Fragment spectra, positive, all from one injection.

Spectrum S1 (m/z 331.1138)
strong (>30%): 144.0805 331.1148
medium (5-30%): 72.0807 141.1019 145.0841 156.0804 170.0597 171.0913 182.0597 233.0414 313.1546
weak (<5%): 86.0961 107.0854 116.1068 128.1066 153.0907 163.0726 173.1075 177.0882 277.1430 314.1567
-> Ion formula C16H20NaO6+; adduct and structure open. A better scan would help confirm this. Much of the strong signal is not assigned to this ion. Retention 204 s.

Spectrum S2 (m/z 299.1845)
strong (>30%): 69.0334 [C4H5O+] 107.0853 [C8H11+] 129.0543 [C6H9O3+] 135.0801 [C9H11O+] 267.1120
medium (5-30%): 55.0544 [C4H7+] 69.0698 [C5H9+] 81.0697 [C6H9+] 83.0490 [C5H7O+] 83.0853 [C6H11+] 85.0282 [C4H5O2+] 95.0853 [C7H11+] 105.0696 [C8H9+] 109.1009 [C8H13+] 111.0438 [C6H7O2+] 111.0802 [C7H11O+] 119.0853 [C9H11+] 125.0958 [C8H13O+] 129.0907 [C7H13O2+] 133.1009 139.0751 [C8H11O2+] 147.0647 [C6H11O4+] 153.0907 [C9H13O2+] 158.0244 161.1320 [C12H17+] 165.0751 [C6H13O5+] 167.0699 [C9H11O3+] 175.1477 [C13H19+] 203.1426 [C14H19O+ (loss of C2H8O4)] 223.0861 237.1480 [C14H21O3+ (loss of C2H6O2)] 255.1585 [C14H23O4+ (loss of C2H4O)] 259.0934 263.1637 [C16H23O3+ (loss of 2 H2O)] 268.1150 281.1740 [C16H25O4+ (loss of H2O)]
-> Ion formula C16H27O5+; adduct and structure open. Retention 204 s.
Structure candidates for C16H26O5 [M+H]+, most likely first: Artemether, COC1OC2OC3(C)CCC4C(C)CCC(C1C)C24OO3 (0.06) | CCC(C)C1OC2(C=CC1C)CC(O)CC(CC(=O)O)O2 (0.04) | none of these (0.90)

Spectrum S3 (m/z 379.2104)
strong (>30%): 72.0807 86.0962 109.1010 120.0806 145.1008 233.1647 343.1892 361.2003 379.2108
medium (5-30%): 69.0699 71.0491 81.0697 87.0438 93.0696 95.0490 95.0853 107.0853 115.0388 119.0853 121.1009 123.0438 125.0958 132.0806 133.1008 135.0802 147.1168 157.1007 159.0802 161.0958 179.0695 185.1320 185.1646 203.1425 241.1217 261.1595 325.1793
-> Mass differences fit H2O to 361.2003, 2 H2O to 343.1892, 3 H2O to 325.1793. By mass alone: 157.1007 C12H13+, 145.1008 C11H13+, 135.0802 C9H11O+, 132.0806 C9H10N+, 125.0958 C8H13O+, 123.0438 C7H7O2+, 120.0806 C8H10N+, 119.0853 C9H11+, 115.0388 C5H7O3+, 109.1010 C8H13+, 107.0853 C8H11+, 95.0853 C7H11+, 95.0490 C6H7O+, 93.0696 C7H9+, 87.0438 C4H7O2+, 86.0962 C5H12N+, 81.0697 C6H9+, 72.0807 C4H10N+, 71.0491 C4H7O+, 69.0699 C5H9+. No confident formula. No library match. Retention 205 s.

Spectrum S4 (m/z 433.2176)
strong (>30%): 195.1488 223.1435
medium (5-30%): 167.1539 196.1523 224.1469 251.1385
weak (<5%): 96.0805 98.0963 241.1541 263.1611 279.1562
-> Tentative composition C22H34NaO7+. A better scan would help confirm this. Retention 205 s.

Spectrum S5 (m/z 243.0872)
strong (>30%): 243.0870 [C12H11N4O2+ precursor]
medium (5-30%): 144.0805 [C10H10N+ (loss of C2HN3O2)] 172.0866 [C10H10N3+ (loss of C2HNO2)] 172.1327 203.1175 216.0763 [C11H10N3O2+ (loss of HCN)]
weak (<5%): 67.0542 [C5H7+] 69.0697 81.0698 86.0962 95.0854 97.0644 105.0697 [C8H9+] 107.0855 109.1009 112.1119 119.0854 [C9H11+] 123.1164 128.1068 133.1009 142.0495 151.1114 161.0957 165.0906 165.1269 169.1221 173.1364 179.1065 183.1011 183.1167 189.0907 197.1323 200.0816 [C11H10N3O+ (loss of HNCO)] 201.0312 207.1012 225.1444
-> Likely lumichrome, Cc1cc2nc3[nH]c(=O)[nH]c(=O)c3nc2cc1C (C12H10N4O2, [M+H]+). Likely class: Pteridines and derivatives. A better scan would help confirm this. Retention 207 s.
Structure candidates for C12H10N4O2 [M+H]+, most likely first: lumichrome, Cc1cc2nc3[nH]c(=O)[nH]c(=O)c3nc2cc1C (0.88) | none of these (0.12)

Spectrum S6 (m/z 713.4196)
strong (>30%): 216.1225 [C10H18NO4+]
medium (5-30%): 81.0697 [C6H9+] 84.0806 [C5H10N+] 102.0911 [C5H12NO+] 115.0387 [C5H7O3+] 123.1165 [C9H15+] 159.0648 [C7H11O4+] 166.1586 [C11H20N+] 202.1069 [C9H16NO4+] 217.1259 242.1380 [C12H20NO4+] 285.1801 [C14H25N2O4+] 298.2004 [C16H28NO4+] 499.3001 [C25H43N2O8+] 713.4191 [C36H61N2O12+ precursor]
weak (<5%): 99.0438
-> Tentative composition C36H61N2O12+. Retention 207 s.

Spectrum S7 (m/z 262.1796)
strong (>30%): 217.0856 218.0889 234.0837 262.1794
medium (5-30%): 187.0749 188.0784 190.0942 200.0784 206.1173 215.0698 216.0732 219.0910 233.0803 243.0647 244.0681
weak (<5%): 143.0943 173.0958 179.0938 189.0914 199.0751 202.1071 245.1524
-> Ion formula C16H24NO2+; adduct and structure open. Another ion of the same compound would help confirm this. Much of the strong signal is not assigned to this ion. Retention 208 s.

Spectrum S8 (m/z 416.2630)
strong (>30%): 86.0962 123.1166 [C9H15+] 159.1163 [C12H15+] 187.1477 [C14H19+] 201.1634 [C15H21+] 216.1226 [C10H18NO4+] 219.1738 [C15H23O+] 247.1684 327.1950 [C21H27O3+ (loss of H11NO4)] 345.2050 [C21H29O4+ (loss of H9NO3)] 363.2161 [C21H31O5+ (loss of 2 H2O + NH3)]
medium (5-30%): 58.0653 81.0698 [C6H9+] 95.0854 [C7H11+] 99.0438 [C5H7O2+] 107.0854 [C8H11+] 109.1010 [C8H13+] 119.0852 [C9H11+] 121.1010 127.1114 [C8H15O+] 133.1010 141.1017 145.1009 [C11H13+] 147.1165 151.0388 [C8H7O3+] 151.0728 159.0650 [C7H11O4+] 173.0955 [C12H13O+] 188.0698 [C11H10NO2+] 191.1059 [C12H15O2+] 202.1073 [C9H16NO4+] 205.1582 [C14H21O+] 219.0999 229.1580 309.1835 346.2083
-> Tentative composition C21H38NO7+. Retention 208 s.

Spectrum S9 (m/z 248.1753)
strong (>30%): 144.0805 [C10H10N+] 203.1181 [C12H15N2O+ (loss of C2H7N)]
medium (5-30%): 145.0841 161.0956 [C11H13O+ (loss of C3H9N3)] 189.0906 198.0550 207.0988 208.0941 217.0492 231.1369
weak (<5%): 81.0697 107.0854 [C8H11+] 109.1014 119.0853 120.0806 145.1013 [C11H13+] 159.1161 [C12H15+ (loss of C2H7N3O)] 162.0545 175.0743 186.0910 187.1476 189.0541 204.1216 213.1273 216.0660 231.0995
-> Tentatively tryptamine-C4:0, CCCC(=O)NCCc1c[nH]c2ccccc12 or a related isomer (C14H18N2O, [M+NH4]+). Likely class: Indoles and derivatives. Retention 210 s.

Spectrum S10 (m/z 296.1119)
strong (>30%): 217.0853 [C13H13O3+ (loss of CH5NO3)] 250.1069 [C13H16NO4+ (loss of CH2O2)] 261.0753 [C14H13O5+ (loss of H2O + NH3)]
medium (5-30%): 69.0698 [C5H9+] 81.0697 [C6H9+] 86.0963 [C5H12N+] 93.0696 [C7H9+] 95.0853 [C7H11+] 107.0854 [C8H11+] 109.1010 [C8H13+] 121.0645 [C8H9O+] 133.0644 [C9H9O+] 133.1008 149.0595 [C9H9O2+] 163.0386 [C9H7O3+] 175.0746 [C11H11O2+] 181.0491 [C9H9O4+] 189.0907 [C12H13O2+] 191.1060 [C12H15O2+] 193.0988 205.0984 219.1147 230.9822 231.1007 233.0800 [C13H13O4+ (loss of CH5NO2)] 235.0952 [C13H15O4+ (loss of CH3NO2)] 243.0648 [C14H11O4+ (loss of 2 H2O + NH3)] 254.0784 [C12H14O6+•] 259.0961 261.1217 262.0786 277.1064 278.1035 279.1321 279.1594 291.0531
-> Ion C14H18NO6+, likely [M+H]+ of C14H17NO6; structure open. A better scan would help confirm this. Retention 210 s.

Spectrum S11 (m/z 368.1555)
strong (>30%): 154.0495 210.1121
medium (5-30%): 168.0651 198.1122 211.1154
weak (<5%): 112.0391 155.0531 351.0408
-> By mass alone: 168.0651 C8H10NO3+, 154.0495 C7H8NO3+. No confident formula. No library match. Retention 211 s.

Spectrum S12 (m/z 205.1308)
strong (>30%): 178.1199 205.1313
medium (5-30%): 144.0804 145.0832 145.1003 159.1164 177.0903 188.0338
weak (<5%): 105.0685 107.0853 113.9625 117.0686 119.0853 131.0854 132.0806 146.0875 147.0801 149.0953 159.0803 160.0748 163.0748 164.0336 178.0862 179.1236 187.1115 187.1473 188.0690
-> Tentative composition C10H18N2NaO+. A better scan would help confirm this. Retention 212 s.

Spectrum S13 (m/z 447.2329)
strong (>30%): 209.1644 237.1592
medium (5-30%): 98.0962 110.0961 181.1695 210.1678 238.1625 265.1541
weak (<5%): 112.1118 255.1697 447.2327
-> Ranked ion formulas (unconfirmed): C20H35N2O9+ 0.71. Assuming C20H35N2O9+: main product ions: 265.1541 C14H21N2O3+, 237.1592 C13H21N2O2+, 209.1644 C12H21N2O+, 181.1695 C11H21N2+, 112.1118 C7H14N+, 110.0961 C7H12N+, 98.0962 C6H12N+. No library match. Retention 213 s.

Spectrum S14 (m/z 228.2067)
strong (>30%): 72.0807 [C4H10N+] 156.1380 [C9H18NO+ (loss of C3H8N2)] 183.1490 [C10H19N2O+ (loss of C2H7N)]
medium (5-30%): 57.0701 [C4H9+] 67.0542 [C5H7+] 81.0696 [C6H9+] 86.0963 [C5H12N+] 95.0854 [C7H11+] 107.0852 [C8H11+] 109.1011 [C8H13+] 158.0597
weak (<5%): 69.0700 70.0650 [C4H8N+] 85.0645 [C5H9O+] 93.0697 [C7H9+] 113.9635 121.1006 145.1001 151.1113 157.1415 167.1061 173.1169 182.0609 183.1162 184.1522 191.1061 193.1218 209.1162 211.1316
-> Ion formula C12H26N3O+; adduct and structure open. A better scan would help confirm this. Retention 213 s.

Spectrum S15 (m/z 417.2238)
strong (>30%): 263.1612 [C14H24NaO3+] 417.2242 [C22H34NaO6+ precursor]
weak (<5%): 177.0518 [C8H10NaO3+] 245.1509 [C14H22NaO2+] 264.1647 399.2156
-> Ion C22H34NaO6+, likely [M+Na]+ of C22H34O6; structure open. Retention 213 s.

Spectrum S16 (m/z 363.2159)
strong (>30%): 219.0648 [C12H11O4+] 261.0753 263.0546 305.0648 327.1946 [C21H27O3+ (loss of 2 H2O)] 345.2050 [C21H29O4+ (loss of H2O)]
medium (5-30%): 81.0698 [C6H9+] 95.0490 [C6H7O+] 95.0854 [C7H11+] 99.0803 [C6H11O+] 107.0854 [C8H11+] 109.1010 [C8H13+] 119.0853 [C9H11+] 121.1009 123.0438 [C7H7O2+] 125.0959 [C8H13O+] 133.1009 141.0544 [C7H9O3+] 145.1009 [C11H13+] 147.1166 159.1165 [C12H15+] 173.0958 [C12H13O+] 187.1479 [C14H19+] 191.0699 [C11H11O3+] 201.0907 [C13H13O2+] 205.1583 [C14H21O+] 213.0544 213.1274 [C15H17O+] 217.0854 [C13H13O3+] 241.1217 243.0647 245.0441 259.1324 [C16H19O3+] 269.0438 309.1840 [C21H25O2+ (loss of 3 H2O)] 363.2158 [C21H31O5+ precursor]
-> Ion C21H31O5+, likely [M+H]+ of C21H30O5; structure open. Retention 214 s.

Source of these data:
Organism or sample type: Alternaria
MS platform: Q Exactive
Study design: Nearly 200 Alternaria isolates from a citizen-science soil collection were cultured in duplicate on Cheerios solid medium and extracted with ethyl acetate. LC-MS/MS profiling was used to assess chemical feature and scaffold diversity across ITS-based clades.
This injection: material: fungal culture extract; time: 3 weeks; extract: ethyl acetate; method: C18 reverse phase, positive ESI, Q Exactive
Project: Chemical and Genetic Fungal Diversity
Accession: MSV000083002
